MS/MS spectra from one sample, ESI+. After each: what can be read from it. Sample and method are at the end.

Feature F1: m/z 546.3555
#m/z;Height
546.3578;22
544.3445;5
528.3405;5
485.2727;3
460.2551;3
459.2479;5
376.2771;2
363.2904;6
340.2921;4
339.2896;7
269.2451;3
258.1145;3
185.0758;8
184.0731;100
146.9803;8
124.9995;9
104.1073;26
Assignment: Likely the lipid LPC 20:3 (C28H52NO7P, [M+H]+). Estimated probability 0.72. Retention 6.4 min.
Fragment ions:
- 104.1073 = C5H14NO+
- 124.9995 = C2H6O4P+
- 184.0731 = C5H15NO4P+
- 339.2896 = C21H39O3+
- 363.2904 = C23H39O3+ (C5H14NO4P lost)
- 459.2479 = C23H40O7P+ (C5H13N lost)
- 546.3578 = C28H53NO7P+ (precursor)

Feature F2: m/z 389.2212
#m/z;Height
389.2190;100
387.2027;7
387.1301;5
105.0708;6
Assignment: Ion formula probably C21H25N8+. A better scan would help confirm this. Retention 5.2 min.

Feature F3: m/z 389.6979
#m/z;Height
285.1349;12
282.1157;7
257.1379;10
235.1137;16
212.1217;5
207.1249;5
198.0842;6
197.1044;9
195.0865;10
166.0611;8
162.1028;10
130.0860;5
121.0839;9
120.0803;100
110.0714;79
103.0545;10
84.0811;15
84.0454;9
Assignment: Small ions: 120.0803 C8H10N+, 103.0545 C8H7+, 84.0811 C5H10N+. Commonly read as 120.0803 (phenylalanine immonium), 84.0811 (lysine or pipecolate immonium), though other structures fit. No confident formula. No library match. Retention 3.1 min.

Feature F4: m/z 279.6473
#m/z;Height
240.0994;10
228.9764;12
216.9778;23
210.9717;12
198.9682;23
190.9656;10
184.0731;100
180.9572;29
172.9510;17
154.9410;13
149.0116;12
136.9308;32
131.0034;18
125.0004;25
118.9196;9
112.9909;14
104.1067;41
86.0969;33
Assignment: No confident formula. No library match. Retention 6.2 min.

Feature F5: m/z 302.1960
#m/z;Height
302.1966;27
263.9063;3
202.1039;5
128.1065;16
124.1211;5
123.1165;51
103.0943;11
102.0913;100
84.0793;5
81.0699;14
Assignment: Tentatively CC1(C)CC(OC(=O)CCC(=O)O)CC(C)(C)N1CCO (C15H27NO5, [M+H]+). Estimated probability 0.66. Retention 0.6 min.
Fragment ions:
- 81.0699 = C6H9+
- 102.0913 = C5H12NO+
- 123.1165 = C9H15+ (C6H13NO5 lost)
- 128.1065 = C7H14NO+ (C8H14O4 lost)
- 302.1966 = C15H28NO5+ (precursor)
Ranked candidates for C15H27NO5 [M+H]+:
- CC1(C)CC(OC(=O)CCC(=O)O)CC(C)(C)N1CCO 66%
- CC1(C)CC(O)CC(C)(C)N1CCOC(=O)CCC(=O)O 5%
- CCON1C(C)(C)CC(OC(=O)CCC(=O)O)CC1(C)C 4%
- CC(O)N1C(C)(C)CC(OC(=O)CCC(=O)O)CC1(C)C 3%
- other 22%

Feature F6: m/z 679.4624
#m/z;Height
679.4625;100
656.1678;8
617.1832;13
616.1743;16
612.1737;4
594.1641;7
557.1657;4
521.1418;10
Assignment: Composition C33H68NaO12+; not identified further. This ion alone may not settle the call. Retention 5.9 min.

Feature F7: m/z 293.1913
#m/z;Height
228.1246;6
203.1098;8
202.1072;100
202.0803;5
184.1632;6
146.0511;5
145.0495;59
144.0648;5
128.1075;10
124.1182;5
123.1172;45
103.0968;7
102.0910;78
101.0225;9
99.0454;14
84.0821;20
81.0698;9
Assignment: Small ions: 128.1075 C7H14NO+, 123.1172 C9H15+, 81.0698 C6H9+. No confident formula. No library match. Retention 2.6 min.

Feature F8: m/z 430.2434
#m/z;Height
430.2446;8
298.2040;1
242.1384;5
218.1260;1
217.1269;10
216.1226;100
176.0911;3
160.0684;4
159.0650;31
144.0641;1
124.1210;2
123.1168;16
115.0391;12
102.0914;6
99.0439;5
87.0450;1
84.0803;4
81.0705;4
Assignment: Likely COC(=O)CCC(=O)OCCN1C(C)(C)CC(OC(=O)CCC(=O)OC)CC1(C)C (C21H35NO8, [M+H]+). Likely class: Carboxylic acids and derivatives. Estimated probability 0.78. Retention 3.4 min.
Fragment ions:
- 99.0439 = C5H7O2+
- 102.0914 = C5H12NO+
- 115.0391 = C5H7O3+
- 123.1168 = C9H15+
- 159.0650 = C7H11O4+
- 216.1226 = C10H18NO4+
- 242.1384 = C12H20NO4+ (C9H16O4 lost)
- 430.2446 = C21H36NO8+ (precursor)
Ranked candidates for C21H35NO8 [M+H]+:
- COC(=O)CCC(=O)OCCN1C(C)(C)CC(OC(=O)CCC(=O)OC)CC1(C)C 78%
- other 22%

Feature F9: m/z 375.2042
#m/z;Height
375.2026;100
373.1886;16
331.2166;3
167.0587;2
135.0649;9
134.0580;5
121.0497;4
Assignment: Ion formula probably C22H28N2NaO2+. This ion alone may not settle the call. Estimated probability 0.89. Retention 4.7 min.
Fragment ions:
- 134.0580 = C6H9NNaO+
- 167.0587 = C9H8N2Na+
- 375.2026 = C22H28N2NaO2+ (precursor)

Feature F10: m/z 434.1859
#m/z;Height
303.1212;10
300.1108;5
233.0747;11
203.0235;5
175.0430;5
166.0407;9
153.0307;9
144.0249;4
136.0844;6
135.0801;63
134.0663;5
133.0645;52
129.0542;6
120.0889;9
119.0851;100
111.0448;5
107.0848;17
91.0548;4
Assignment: Small ions: 119.0851 C9H11+, 111.0448 C6H7O2+, 107.0848 C8H11+. No confident formula. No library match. Retention 5.7 min.

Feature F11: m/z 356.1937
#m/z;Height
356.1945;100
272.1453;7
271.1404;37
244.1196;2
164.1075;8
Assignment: Ion C18H27N3NaO3+, likely [M+Na]+ of C18H27N3O3; structure open. This ion alone may not settle the call. Estimated probability 0.85. Retention 3.0 min.
Fragment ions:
- 164.1075 = C10H14NO+ (C8H13N2NaO2 lost)
- 271.1404 = C14H20N2NaO2+ (C4H7NO lost)
- 356.1945 = C18H27N3NaO3+ (precursor)

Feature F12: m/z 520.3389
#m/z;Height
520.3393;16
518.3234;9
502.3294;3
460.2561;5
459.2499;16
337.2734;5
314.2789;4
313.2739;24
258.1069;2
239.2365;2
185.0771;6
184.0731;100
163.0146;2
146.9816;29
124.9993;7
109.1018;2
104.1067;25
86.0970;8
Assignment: A weak lead: LPC 18:2, C26H50NO7P, [M+H]+. Estimated probability 0.54. Retention 6.3 min.
Fragment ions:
- 86.0970 = C5H12N+
- 104.1067 = C5H14NO+
- 124.9993 = C2H6O4P+
- 184.0731 = C5H15NO4P+
- 313.2739 = C19H37O3+
- 337.2734 = C21H37O3+ (C5H14NO4P lost)
- 520.3393 = C26H51NO7P+ (precursor)

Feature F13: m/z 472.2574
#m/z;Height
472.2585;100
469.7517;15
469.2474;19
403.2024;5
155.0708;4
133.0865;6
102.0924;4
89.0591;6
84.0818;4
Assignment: Small ions: 155.0708 C8H11O3+, 133.0865 C6H13O3+, 89.0591 C4H9O2+. Commonly read as 133.0865 (polyethylene glycol unit), 89.0591 (polyethylene glycol unit), though other structures fit. No confident formula. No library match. Retention 3.8 min.

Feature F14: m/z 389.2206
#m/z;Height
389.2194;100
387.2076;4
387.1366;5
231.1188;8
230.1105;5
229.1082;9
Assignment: Ion formula probably C23H30N2NaO2+. A better scan would help confirm this. Retention 5.3 min.

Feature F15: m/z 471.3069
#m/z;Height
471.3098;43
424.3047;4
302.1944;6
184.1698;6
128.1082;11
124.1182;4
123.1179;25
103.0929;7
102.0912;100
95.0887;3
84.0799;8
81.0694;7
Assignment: Ion C24H43N2O7+, likely [M+H]+ of C24H42N2O7; structure open. Estimated probability 0.80. Retention 4.6 min.
Fragment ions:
- 81.0694 = C6H9+
- 84.0799 = C5H10N+
- 102.0912 = C5H12NO+
- 184.1698 = C11H22NO+
- 302.1944 = C15H28NO5+ (C9H15NO2 lost)
- 471.3098 = C24H43N2O7+ (precursor)

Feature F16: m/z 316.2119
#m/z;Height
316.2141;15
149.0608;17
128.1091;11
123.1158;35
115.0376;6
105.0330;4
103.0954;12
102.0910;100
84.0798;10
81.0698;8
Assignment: Ion C16H30NO5+, likely [M+H]+ of C16H29NO5; structure open. A better scan would help confirm this. Estimated probability 0.89. Retention 2.1 min.
Fragment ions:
- 81.0698 = C6H9+
- 84.0798 = C5H10N+
- 102.0910 = C5H12NO+
- 105.0330 = C7H5O+
- 123.1158 = C9H15+ (C7H15NO5 lost)
- 316.2141 = C16H30NO5+ (precursor)
Ranked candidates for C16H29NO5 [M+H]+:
- COC(=O)CCC(=O)OCCN1C(C)(C)CC(O)CC1(C)C 9%
- CC1(C)CC(OC(=O)CCCC(=O)O)CC(C)(C)N1CCO (in silico) 3%
- COC(=O)CCC(=O)OC1CC(C)(C)N(CCO)C(C)(C)C1 (in silico) 3%
- other 85%

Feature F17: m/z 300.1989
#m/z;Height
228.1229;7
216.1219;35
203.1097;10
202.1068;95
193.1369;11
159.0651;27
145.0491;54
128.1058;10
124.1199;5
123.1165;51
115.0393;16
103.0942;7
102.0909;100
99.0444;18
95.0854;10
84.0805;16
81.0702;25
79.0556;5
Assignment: Likely magnesium adduct ion: MgC12H31NO4Na+. Estimated probability 0.56. Retention 3.0 min.

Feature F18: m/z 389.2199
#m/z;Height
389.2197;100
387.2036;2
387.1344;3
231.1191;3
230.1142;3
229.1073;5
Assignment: Ion formula probably C23H30N2NaO2+. A better scan would help confirm this. Estimated probability 0.78. Retention 5.3 min.
Fragment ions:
- 229.1073 = C12H16NNaO2+•
- 230.1142 = C12H17NNaO2+ (C11H13N lost)
- 389.2197 = C23H30N2NaO2+ (precursor)

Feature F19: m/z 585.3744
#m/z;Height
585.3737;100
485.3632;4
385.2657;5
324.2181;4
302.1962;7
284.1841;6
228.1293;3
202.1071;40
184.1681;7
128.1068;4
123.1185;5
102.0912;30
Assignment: Ion C30H53N2O9+, likely [M+H]+ of C30H52N2O9; structure open. Estimated probability 0.71. Retention 2.6 min.
Fragment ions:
- 102.0912 = C5H12NO+
- 128.1068 = C7H14NO+
- 202.1071 = C9H16NO4+
- 284.1841 = C15H26NO4+
- 302.1962 = C15H28NO5+
- 324.2181 = C18H30NO4+
- 585.3737 = C30H53N2O9+ (precursor)

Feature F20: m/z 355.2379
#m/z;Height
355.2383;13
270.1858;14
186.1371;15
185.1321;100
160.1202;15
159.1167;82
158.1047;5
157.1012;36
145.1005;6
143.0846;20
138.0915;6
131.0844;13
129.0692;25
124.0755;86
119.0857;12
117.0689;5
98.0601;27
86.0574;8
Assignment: Ion formula probably C22H31N2O2+. Estimated probability 0.77. Retention 5.1 min.
Fragment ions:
- 98.0601 = C5H8NO+
- 117.0689 = C9H9+
- 119.0857 = C9H11+
- 124.0755 = C7H10NO+
- 129.0692 = C10H9+
- 138.0915 = C8H12NO+
- 143.0846 = C11H11+
- 145.1005 = C11H13+
- 157.1012 = C12H13+ (C10H18N2O2 lost)
- 159.1167 = C12H15+ (C10H16N2O2 lost)
- 185.1321 = C14H17+ (C8H14N2O2 lost)
- 270.1858 = C18H24NO+ (C4H7NO lost)
- 355.2383 = C22H31N2O2+ (precursor)

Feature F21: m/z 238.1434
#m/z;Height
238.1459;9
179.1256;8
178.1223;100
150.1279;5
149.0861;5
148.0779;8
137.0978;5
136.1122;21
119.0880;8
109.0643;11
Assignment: Ion C13H20NO3+, likely [M+H]+ of C13H19NO3; structure open. Estimated probability 0.86. Retention 4.8 min.
Fragment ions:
- 109.0643 = C7H9O+ (C6H11NO2 lost)
- 136.1122 = C9H14N+ (C4H6O3 lost)
- 150.1279 = C10H16N+ (C3H4O3 lost)
- 178.1223 = C11H16NO+ (C2H4O2 lost)
- 238.1459 = C13H20NO3+ (precursor)

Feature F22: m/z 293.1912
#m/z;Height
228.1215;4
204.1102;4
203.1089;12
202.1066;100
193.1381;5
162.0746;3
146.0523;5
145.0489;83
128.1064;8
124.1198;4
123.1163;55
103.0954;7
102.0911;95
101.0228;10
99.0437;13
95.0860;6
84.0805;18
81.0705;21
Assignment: Small ions: 123.1163 C9H15+, 95.0860 C7H11+, 84.0805 C5H10N+, 81.0705 C6H9+. Commonly read as 84.0805 (lysine or pipecolate immonium), though other structures fit. No confident formula. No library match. Retention 2.7 min.

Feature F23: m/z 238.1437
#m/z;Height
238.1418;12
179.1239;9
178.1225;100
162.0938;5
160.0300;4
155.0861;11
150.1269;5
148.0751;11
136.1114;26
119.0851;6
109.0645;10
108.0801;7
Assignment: Ion C13H20NO3+, likely [M+H]+ of C13H19NO3; structure open. Estimated probability 0.85. Retention 5.0 min.
Fragment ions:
- 108.0801 = C7H10N+ (C6H10O3 lost)
- 109.0645 = C7H9O+ (C6H11NO2 lost)
- 119.0851 = C9H11+ (C4H9NO3 lost)
- 136.1114 = C9H14N+ (C4H6O3 lost)
- 148.0751 = C9H10NO+ (C4H10O2 lost)
- 150.1269 = C10H16N+ (C3H4O3 lost)
- 155.0861 = C12H11+ (CH9NO3 lost)
- 178.1225 = C11H16NO+ (C2H4O2 lost)
- 238.1418 = C13H20NO3+ (precursor)

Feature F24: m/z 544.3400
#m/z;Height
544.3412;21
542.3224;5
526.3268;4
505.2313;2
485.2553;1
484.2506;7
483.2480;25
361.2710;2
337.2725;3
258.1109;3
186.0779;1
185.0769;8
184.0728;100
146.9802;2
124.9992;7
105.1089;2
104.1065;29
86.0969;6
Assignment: Likely the lipid LPC 20:4 (C28H50NO7P, [M+H]+). Estimated probability 0.73. Retention 6.2 min.
Fragment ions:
- 86.0969 = C5H12N+
- 104.1065 = C5H14NO+
- 124.9992 = C2H6O4P+
- 184.0728 = C5H15NO4P+
- 526.3268 = C28H49NO6P+ (H2O lost)
- 544.3412 = C28H51NO7P+ (precursor)

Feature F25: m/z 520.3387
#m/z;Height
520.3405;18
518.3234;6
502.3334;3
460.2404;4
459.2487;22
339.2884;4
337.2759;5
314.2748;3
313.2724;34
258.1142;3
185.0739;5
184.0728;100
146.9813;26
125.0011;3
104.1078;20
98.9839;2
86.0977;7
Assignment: A weak lead: LPC 18:2, C26H50NO7P, [M+H]+. Estimated probability 0.54. Retention 6.3 min.
Fragment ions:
- 104.1078 = C5H14NO+
- 184.0728 = C5H15NO4P+
- 313.2724 = C19H37O3+
- 520.3405 = C26H51NO7P+ (precursor)

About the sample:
Sample origin: Mus musculus
Acquired on: impact
Preparation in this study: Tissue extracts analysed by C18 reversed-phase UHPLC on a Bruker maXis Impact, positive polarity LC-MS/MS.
Method: C18 RP-UHPLC positive maXis Impact
Treatment: Trichomonas colonization
Material: vagina
Repository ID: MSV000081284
